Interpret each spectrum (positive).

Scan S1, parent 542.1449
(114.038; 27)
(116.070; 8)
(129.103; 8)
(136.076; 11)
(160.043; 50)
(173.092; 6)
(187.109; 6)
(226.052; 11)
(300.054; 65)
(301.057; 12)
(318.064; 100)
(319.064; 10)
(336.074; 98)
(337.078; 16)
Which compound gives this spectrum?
By mass alone: 173.092 C7H13N2O3+, 116.070 C5H10NO2+. Eluted at 3.3 min.

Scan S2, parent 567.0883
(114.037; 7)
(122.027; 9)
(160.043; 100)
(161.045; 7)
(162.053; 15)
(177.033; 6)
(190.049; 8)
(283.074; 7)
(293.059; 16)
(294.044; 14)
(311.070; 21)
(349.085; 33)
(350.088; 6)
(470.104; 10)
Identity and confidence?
Formula candidates: C27H23N2O8S2+ 0.14. Eluted at 3.1 min.

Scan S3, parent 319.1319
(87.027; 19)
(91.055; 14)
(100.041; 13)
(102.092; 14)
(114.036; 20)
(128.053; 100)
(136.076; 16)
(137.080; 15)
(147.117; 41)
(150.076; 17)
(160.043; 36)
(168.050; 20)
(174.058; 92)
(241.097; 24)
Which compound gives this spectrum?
Formula candidates: C13H23N2O5S+ 0.12. By mass alone: 150.076 C5H12NO4+, 147.117 C11H15+, 136.076 C8H10NO+, 91.055 C7H7+. Commonly read as 136.076 (tyrosine immonium), though other structures fit. Eluted at 3.7 min.

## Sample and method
Organism: Acinonyx jubatus
Acquired on: maXis
Health: healthy
Treatment: original diet (Special Beef)
Material: feces
Method: C18 positive ESI maXis
Dataset: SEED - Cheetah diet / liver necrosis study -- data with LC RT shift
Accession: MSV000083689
